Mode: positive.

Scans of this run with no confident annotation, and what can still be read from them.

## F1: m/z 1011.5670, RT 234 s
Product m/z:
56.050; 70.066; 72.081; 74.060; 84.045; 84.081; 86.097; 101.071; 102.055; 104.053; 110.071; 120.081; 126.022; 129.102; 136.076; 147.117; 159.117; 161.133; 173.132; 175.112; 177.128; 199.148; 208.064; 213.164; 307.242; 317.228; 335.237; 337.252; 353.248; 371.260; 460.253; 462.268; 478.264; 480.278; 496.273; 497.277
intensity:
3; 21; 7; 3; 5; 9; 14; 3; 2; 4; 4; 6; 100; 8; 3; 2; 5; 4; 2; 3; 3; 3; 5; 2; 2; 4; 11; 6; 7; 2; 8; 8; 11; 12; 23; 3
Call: Small ions: 129.102 C6H13N2O+, 120.081 C8H10N+, 86.097 C5H12N+, 84.081 C5H10N+, 72.081 C4H10N+, 70.066 C4H8N+. Often a marker: 70.066 (proline immonium); isomers are possible.

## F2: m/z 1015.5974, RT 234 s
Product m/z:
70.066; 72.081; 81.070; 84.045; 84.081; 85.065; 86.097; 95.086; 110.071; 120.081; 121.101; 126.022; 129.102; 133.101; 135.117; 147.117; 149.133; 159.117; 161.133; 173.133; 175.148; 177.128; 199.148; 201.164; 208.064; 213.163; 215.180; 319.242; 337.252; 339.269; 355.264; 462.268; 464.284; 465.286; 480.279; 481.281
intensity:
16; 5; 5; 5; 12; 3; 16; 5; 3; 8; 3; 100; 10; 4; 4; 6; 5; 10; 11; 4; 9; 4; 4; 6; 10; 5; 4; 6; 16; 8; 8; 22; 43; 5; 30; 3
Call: Small ions: 161.133 C12H17+, 159.117 C12H15+, 149.133 C11H17+, 147.117 C11H15+, 129.102 C6H13N2O+, 120.081 C8H10N+, 86.097 C5H12N+, 84.081 C5H10N+, 84.045 C4H6NO+, 70.066 C4H8N+. Often a marker: 86.097 (leucine or isoleucine immonium), 70.066 (proline immonium); isomers are possible.

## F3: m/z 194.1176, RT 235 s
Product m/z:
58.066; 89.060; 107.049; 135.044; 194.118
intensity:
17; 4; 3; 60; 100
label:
C3H8N+; -; C7H7O+ (loss of C4H9NO); C8H7O2+ (loss of C3H9N); precursor
Call: [M]+ of C11H16NO2; best candidate, uncertain: (4-carboxyphenyl)methyl-trimethylazanium, C[N+](C)(C)Cc1ccc(C(=O)O)cc1.
Ranked candidates for C11H16NO2 [M]+: (4-carboxyphenyl)methyl-trimethylazanium, C[N+](C)(C)Cc1ccc(C(=O)O)cc1 (58%); (3-carboxyphenyl)methyl-trimethylazanium, C[N+](C)(C)Cc1cccc(C(=O)O)c1 (6%); not listed (36%)

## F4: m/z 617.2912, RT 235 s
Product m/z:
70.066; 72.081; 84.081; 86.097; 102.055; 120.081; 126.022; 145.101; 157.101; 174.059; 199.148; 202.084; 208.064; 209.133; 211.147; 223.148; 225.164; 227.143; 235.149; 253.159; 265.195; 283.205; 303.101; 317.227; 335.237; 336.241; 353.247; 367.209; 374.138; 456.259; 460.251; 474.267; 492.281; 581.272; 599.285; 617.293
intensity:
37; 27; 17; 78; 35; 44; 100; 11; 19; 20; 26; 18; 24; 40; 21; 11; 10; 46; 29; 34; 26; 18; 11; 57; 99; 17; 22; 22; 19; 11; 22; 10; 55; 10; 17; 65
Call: Neutral losses: 2 H2O to 581.272. Small ions: 157.101 C12H13+, 145.101 C11H13+, 120.081 C8H10N+, 102.055 C4H8NO2+, 86.097 C5H12N+, 84.081 C5H10N+, 72.081 C4H10N+, 70.066 C4H8N+. Often a marker: 120.081 (phenylalanine immonium), 86.097 (leucine or isoleucine immonium), 84.081 (lysine or pipecolate immonium); isomers are possible.

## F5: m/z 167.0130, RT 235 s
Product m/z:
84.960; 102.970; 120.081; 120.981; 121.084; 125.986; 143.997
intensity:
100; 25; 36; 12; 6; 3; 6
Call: Reads as calcium adduct ion (CaC5H7N2O2+).

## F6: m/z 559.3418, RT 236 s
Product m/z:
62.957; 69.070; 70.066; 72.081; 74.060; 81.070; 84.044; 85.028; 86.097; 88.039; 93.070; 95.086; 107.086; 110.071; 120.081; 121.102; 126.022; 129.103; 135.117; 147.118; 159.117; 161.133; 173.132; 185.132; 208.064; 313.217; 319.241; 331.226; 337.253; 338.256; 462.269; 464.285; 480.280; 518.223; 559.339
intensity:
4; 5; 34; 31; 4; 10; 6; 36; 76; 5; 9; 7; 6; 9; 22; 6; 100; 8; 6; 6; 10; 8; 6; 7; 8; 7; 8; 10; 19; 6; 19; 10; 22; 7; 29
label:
-; C5H9+; C4H8N+; C4H10N+; C3H8NO+; C6H9+; C4H6NO+; C4H5O2+; C5H12N+; C3H6NO2+; C7H9+; C7H11+; C8H11+; -; C8H10N+; C9H13+; C2H8NO3S+; C6H13N2O+; C10H15+; C11H15+; C12H15+; C12H17+; C13H17+; C14H17+; C7H14NO4S+; -; C16H35N2O2S+; C21H31O3+; C16H37N2O3S+; -; C26H40NO4S+ (loss of C2H11NO3); C26H42NO4S+ (loss of C2H9NO3); C26H42NO5S+ (loss of C2H9NO2); -; precursor
Call: Likely formula C28H50N2O7S ([M+H]+, ion C28H51N2O7S+). This scan alone may not settle the call.
Ranked candidates for C28H50N2O7S [M+H]+: CC(CCC(=O)NCCCCN)C1CCC2C3C(O)CC4CC(OS(=O)(=O)O)CCC4(C)C3CC(O)C12C (in silico) (12%); CC(CCC(=O)NCCCCN)C1CCC2C3C(O)CC4CC(O)CCC4(C)C3CC(OS(=O)(=O)O)C12C (in silico) (3%); not listed (85%)

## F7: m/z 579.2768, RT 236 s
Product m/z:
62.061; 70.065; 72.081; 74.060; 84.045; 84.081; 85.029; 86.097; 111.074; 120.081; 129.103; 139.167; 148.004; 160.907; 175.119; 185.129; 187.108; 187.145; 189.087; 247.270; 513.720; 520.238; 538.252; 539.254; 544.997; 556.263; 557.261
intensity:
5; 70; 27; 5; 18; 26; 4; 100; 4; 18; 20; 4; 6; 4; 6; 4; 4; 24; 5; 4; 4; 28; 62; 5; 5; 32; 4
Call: Small ions: 129.103 C6H13N2O+, 120.081 C8H10N+, 86.097 C5H12N+, 84.081 C5H10N+, 84.045 C4H6NO+, 74.060 C3H8NO+, 72.081 C4H10N+, 70.065 C4H8N+, 62.061 C2H8NO+. Often a marker: 120.081 (phenylalanine immonium), 86.097 (leucine or isoleucine immonium), 84.081 (lysine or pipecolate immonium); isomers are possible. Tentative formulas, best first: C25H43N2O13+ (81% of fragment height).

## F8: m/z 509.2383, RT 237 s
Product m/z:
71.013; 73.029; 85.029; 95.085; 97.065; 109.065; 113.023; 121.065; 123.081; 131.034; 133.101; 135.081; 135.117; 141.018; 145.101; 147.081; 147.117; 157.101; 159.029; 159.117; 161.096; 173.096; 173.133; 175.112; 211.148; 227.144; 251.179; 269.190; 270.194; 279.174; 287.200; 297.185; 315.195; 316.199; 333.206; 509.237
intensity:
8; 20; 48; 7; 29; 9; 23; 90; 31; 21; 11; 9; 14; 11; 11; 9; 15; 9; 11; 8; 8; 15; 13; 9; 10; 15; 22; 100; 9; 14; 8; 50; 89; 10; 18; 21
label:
C3H3O2+; C3H5O2+; C4H5O2+; C7H11+; C6H9O+; C7H9O+; C5H5O3+; C8H9O+; C8H11O+; C5H7O4+; C10H13+; C9H11O+; C10H15+; C6H5O4+; C11H13+; C10H11O+; C11H15+; C12H13+; C6H7O5+; C12H15+; C11H13O+; C12H13O+; C13H17+; C12H15O+; C16H19+; C16H19O+; C19H23+; C19H25O+; -; C20H23O+; C19H27O2+; C20H25O2+; C20H27O3+; -; C20H29O4+; precursor
Call: Likely formula C26H36O10 ([M+H]+, ion C26H37O10+).

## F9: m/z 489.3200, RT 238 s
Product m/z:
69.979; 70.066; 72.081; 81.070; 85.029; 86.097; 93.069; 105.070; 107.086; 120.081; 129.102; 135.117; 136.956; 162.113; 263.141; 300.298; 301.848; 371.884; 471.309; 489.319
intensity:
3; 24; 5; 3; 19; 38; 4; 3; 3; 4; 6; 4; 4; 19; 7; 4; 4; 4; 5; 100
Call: Neutral losses: H2O to 471.309. Small ions: 162.113 C7H16NO3+, 135.117 C10H15+, 129.102 C6H13N2O+, 120.081 C8H10N+, 107.086 C8H11+, 105.070 C8H9+, 93.069 C7H9+, 86.097 C5H12N+, 85.029 C4H5O2+, 81.070 C6H9+, 72.081 C4H10N+, 70.066 C4H8N+. Often a marker: 86.097 (leucine or isoleucine immonium), 70.066 (proline immonium); isomers are possible.

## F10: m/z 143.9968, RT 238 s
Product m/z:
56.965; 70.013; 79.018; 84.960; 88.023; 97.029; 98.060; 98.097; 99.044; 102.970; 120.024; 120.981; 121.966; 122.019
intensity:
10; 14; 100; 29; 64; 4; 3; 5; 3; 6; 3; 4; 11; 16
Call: Reads as inorganic or metal-containing ion. This scan alone may not settle the call.

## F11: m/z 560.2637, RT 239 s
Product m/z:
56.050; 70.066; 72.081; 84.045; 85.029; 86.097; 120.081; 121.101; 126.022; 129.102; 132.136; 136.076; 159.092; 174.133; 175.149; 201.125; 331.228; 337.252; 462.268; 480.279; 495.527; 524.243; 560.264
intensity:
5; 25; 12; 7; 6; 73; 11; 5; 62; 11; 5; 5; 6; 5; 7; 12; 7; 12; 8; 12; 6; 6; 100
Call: Small ions: 159.092 C10H11N2+, 136.076 C8H10NO+, 129.102 C6H13N2O+, 121.101 C9H13+, 120.081 C8H10N+, 86.097 C5H12N+, 85.029 C4H5O2+, 84.045 C4H6NO+, 72.081 C4H10N+, 70.066 C4H8N+, 56.050 C3H6N+. Often a marker: 120.081 (phenylalanine immonium), 86.097 (leucine or isoleucine immonium), 70.066 (proline immonium); isomers are possible.

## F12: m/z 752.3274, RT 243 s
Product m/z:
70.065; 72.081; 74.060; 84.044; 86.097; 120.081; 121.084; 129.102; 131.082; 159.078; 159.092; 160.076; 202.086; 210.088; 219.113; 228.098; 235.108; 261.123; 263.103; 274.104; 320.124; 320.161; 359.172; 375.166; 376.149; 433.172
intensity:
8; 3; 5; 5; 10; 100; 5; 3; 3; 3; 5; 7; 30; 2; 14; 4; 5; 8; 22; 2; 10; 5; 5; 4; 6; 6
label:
C4H8N+; -; C3H8NO+; C4H6NO+; C5H12N+; C8H10N+; -; -; -; -; C10H11N2+; C10H10NO+; C12H12NO2+; -; C12H15N2O2+; -; C12H15N2O3+; C14H17N2O3+; C13H15N2O4+; -; C15H18N3O5+; -; C18H23N4O4+; -; -; -
Call: Likely formula C36H45N7O11 ([M+H]+, ion C36H46N7O11+). Likely class: Polypeptides.

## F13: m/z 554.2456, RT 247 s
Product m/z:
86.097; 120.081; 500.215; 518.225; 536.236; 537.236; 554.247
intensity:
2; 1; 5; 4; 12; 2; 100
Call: Neutral losses: H2O to 536.236, 2 H2O to 518.225, 3 H2O to 500.215. Tentative formulas, best first: C23H40NO14+ (89% of fragment height); C34H37NO4P+ (89% of fragment height). Top candidate: [M+H]+ of C23H39NO14. Assuming C23H40NO14+: fragment formulas: 536.236 C23H38NO13+, 518.225 C23H36NO12+, 500.215 C23H34NO11+, 120.081 C8H10N+, 86.097 C5H12N+.

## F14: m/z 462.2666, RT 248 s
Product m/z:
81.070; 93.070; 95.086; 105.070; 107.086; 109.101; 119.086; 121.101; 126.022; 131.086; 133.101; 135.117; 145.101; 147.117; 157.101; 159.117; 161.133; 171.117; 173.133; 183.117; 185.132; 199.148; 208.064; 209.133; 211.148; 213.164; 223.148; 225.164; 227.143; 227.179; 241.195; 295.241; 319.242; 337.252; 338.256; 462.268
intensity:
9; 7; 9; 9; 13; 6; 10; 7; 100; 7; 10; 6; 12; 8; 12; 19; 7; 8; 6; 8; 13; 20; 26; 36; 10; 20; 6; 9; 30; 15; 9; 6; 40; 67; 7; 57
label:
C6H9+; C7H9+; C7H11+; C8H9+; C8H11+; C8H13+; C9H11+; C9H13+; C2H8NO3S+; C10H11+; C10H13+; C10H15+; C11H13+; C11H15+; C12H13+; C12H15+; C12H17+; C13H15+; C13H17+; C14H15+; C14H17+; C15H19+; C7H14NO4S+; C16H17+; C16H19+; C16H21+; C17H19+; C17H21+; C16H19O+; C17H23+; C18H25+; C22H31+; C24H31+; C24H33O+; -; precursor
Call: Tentative composition C26H40NO4S+. May be an in-source fragment.

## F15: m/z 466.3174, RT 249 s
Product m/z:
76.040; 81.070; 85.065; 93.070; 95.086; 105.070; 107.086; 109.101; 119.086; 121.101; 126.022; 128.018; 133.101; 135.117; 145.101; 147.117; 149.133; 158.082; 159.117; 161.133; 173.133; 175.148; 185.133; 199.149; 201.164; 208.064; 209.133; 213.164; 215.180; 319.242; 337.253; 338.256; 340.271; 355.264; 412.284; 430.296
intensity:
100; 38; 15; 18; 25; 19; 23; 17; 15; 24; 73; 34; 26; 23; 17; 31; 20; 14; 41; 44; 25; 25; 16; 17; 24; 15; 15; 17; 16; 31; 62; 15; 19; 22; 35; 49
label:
C2H6NO2+; C6H9+; C5H9O+; C7H9+; C7H11+; C8H9+; C8H11+; C8H13+; C9H11+; C9H13+; -; -; C10H13+; C10H15+; C11H13+; C11H15+; C11H17+; C7H12NO3+; C12H15+; C12H17+; C13H17+; C13H19+; C14H17+; C15H19+; C15H21+; -; C16H17+; C16H21+; C16H23+; C24H31+; C24H33O+; -; -; C24H35O2+; C26H38NO3+ (loss of 3 H2O); C26H40NO4+ (loss of 2 H2O)
Call: [M+H]+ of C26H43NO6; best candidate, uncertain: glycohyocholic acid, CC(CCC(=O)NCC(=O)O)C1CCC2C3C(O)C(O)C4CC(O)CCC4(C)C3CCC12C. This scan alone may not settle the call.
Ranked candidates for C26H43NO6 [M+H]+: glycohyocholic acid, CC(CCC(=O)NCC(=O)O)C1CCC2C3C(O)C(O)C4CC(O)CCC4(C)C3CCC12C (50%); not listed (50%)

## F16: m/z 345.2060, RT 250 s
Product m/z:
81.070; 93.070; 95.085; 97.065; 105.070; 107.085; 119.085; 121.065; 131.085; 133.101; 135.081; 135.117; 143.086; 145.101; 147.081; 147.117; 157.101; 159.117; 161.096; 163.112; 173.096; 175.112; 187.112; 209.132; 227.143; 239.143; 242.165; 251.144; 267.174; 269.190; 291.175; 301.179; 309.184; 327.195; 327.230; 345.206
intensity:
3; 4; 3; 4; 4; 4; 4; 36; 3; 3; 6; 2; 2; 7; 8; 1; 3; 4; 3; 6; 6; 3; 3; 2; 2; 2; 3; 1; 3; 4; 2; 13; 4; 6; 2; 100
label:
C6H9+; C7H9+; C7H11+; C6H9O+; C8H9+; C8H11+; C9H11+; C8H9O+; C10H11+; C10H13+; C9H11O+; C10H15+; C11H11+; C11H13+; C10H11O+; C11H15+; C12H13+; C12H15+; C11H13O+; C11H15O+; C12H13O+; C12H15O+; C13H15O+; -; C16H19O+; C17H19O+; -; C18H19O+ (loss of C3H10O3); C19H23O+ (loss of C2H6O3); C19H25O+ (loss of C2H4O3); C21H23O+ (loss of 3 H2O); C19H25O3+ (loss of C2H4O); C21H25O2+ (loss of 2 H2O); C21H27O3+ (loss of H2O); -; precursor
Call: Tentatively 21-hydroxypregn-4-ene-3,11,20-trione, CC12CCC(=O)C=C1CCC1C2C(=O)CC2(C)C(C(=O)CO)CCC12 or a related isomer (C21H28O4, [M+H]+). Likely class: Steroids and steroid derivatives.
Ranked candidates for C21H28O4 [M+H]+: 21-hydroxypregn-4-ene-3,11,20-trione, CC12CCC(=O)C=C1CCC1C2C(=O)CC2(C)C(C(=O)CO)CCC12 (38%); CC12C(=CC(=O)CC1O)CCC1C2=CCC2(C)C(C(=O)CO)CCC12 (11%); Anecortave, CC12CCC(=O)C=C1CCC1C2=CCC2(C)C1CCC2(O)C(=O)CO (10%); CC12CC3OC34C(CCC3=CC(=O)CCC34C)C1CCC2C(=O)CO (10%); 18-Deoxyaldosterone, CC12CCC(=O)C=C1CCC1C2C2CC3(CO2)C(C(=O)CO)CCC13 (9%); not listed (22%)
